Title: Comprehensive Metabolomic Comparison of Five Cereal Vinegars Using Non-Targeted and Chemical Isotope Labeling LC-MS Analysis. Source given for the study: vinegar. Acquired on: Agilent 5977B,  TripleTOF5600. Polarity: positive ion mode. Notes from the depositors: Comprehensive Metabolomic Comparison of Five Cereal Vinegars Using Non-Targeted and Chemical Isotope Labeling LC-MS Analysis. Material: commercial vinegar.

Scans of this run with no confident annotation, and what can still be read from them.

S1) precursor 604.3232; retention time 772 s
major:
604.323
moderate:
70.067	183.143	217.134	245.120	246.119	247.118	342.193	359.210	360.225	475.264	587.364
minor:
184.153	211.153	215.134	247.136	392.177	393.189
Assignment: Likely formula C30H43N5O8 ([M+H]+, ion C30H44N5O8+). The selected precursor is its M+2 isotope peak.

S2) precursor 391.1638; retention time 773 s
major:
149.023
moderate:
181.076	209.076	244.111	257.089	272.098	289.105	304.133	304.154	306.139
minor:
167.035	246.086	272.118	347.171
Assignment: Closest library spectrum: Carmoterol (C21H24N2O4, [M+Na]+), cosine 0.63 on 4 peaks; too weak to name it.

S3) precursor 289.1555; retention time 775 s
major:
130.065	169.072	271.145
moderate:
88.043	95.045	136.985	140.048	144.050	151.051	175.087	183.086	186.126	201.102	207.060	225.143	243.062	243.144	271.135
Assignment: Neutral losses: H2O to 271.145. Small ions: 130.065 C9H8N+. Often a marker: 130.065 (indole methylene); isomers are possible.

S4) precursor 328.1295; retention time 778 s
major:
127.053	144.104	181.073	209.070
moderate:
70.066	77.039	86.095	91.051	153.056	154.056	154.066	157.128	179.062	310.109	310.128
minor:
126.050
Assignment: Small ions: 153.056 C8H9O3+, 77.039 C6H5+, 70.066 C4H8N+. Often a marker: 70.066 (proline immonium); isomers are possible.

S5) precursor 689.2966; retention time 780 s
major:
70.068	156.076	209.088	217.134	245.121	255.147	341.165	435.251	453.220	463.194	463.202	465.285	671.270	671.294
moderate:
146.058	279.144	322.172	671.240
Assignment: No annotation.

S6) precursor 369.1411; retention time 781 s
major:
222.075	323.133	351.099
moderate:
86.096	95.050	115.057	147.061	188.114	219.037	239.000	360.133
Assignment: Small ions: 95.050 C6H7O+, 86.096 C5H12N+. Often a marker: 86.096 (leucine or isoleucine immonium); isomers are possible.

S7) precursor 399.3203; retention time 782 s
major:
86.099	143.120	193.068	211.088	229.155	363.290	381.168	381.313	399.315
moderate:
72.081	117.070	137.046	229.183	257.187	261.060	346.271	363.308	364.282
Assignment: Neutral losses: H2O to 381.313. Small ions: 117.070 C9H9+, 72.081 C4H10N+.

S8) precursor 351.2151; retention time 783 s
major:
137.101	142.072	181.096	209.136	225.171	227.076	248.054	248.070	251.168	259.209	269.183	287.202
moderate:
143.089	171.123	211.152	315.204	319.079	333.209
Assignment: Ion formula C20H31O5+; adduct and structure open. Much of the strong signal is not assigned to this ion.

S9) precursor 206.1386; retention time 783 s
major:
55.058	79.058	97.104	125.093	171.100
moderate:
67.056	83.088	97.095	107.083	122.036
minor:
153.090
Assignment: Tentative composition C9H20NO4+. Another ion of the same compound would help confirm this. Much of the strong signal is not assigned to this ion.

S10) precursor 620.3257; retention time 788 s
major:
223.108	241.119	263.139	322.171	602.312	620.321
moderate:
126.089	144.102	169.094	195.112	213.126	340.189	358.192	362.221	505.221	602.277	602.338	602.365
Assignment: Likely formula C30H45N5O9 ([M+H]+, ion C30H46N5O9+).
Peak formulas, by exact mass: 144.102 C7H14NO2+ | 213.126 C13H15N3+• | 223.108 C11H15N2O3+ | 241.119 C11H17N2O4+ | 263.139 C14H19N2O3+ | 322.171 C11H24N5O6+ | 358.192 C11H28N5O8+ | 362.221 C18H28N5O3+ | 505.221 C25H33N2O9+

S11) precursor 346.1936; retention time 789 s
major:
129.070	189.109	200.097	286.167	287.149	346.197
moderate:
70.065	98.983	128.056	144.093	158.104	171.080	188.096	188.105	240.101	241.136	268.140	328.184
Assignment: Neutral losses: H2O to 328.184. Small ions: 129.070 C10H9+, 70.065 C4H8N+. Often a marker: 70.065 (proline immonium); isomers are possible.

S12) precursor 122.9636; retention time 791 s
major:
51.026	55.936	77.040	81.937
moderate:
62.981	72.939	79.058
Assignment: Likely inorganic or metal-containing ion.

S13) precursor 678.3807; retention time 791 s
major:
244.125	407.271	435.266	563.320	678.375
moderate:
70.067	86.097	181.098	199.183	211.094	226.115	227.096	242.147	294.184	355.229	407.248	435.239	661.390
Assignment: Small ions: 86.097 C5H12N+. Often a marker: 86.097 (leucine or isoleucine immonium); isomers are possible.

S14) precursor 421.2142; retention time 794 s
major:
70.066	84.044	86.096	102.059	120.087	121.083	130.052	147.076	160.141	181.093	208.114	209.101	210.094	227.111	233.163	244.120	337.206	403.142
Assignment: Small ions: 147.076 C5H11N2O3+, 86.096 C5H12N+, 70.066 C4H8N+. Often a marker: 86.096 (leucine or isoleucine immonium), 70.066 (proline immonium); isomers are possible.

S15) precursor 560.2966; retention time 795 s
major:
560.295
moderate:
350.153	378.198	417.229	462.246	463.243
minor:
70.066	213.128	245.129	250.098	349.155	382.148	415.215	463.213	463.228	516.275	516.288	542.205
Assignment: Small ions: 70.066 C4H8N+. Often a marker: 70.066 (proline immonium); isomers are possible.
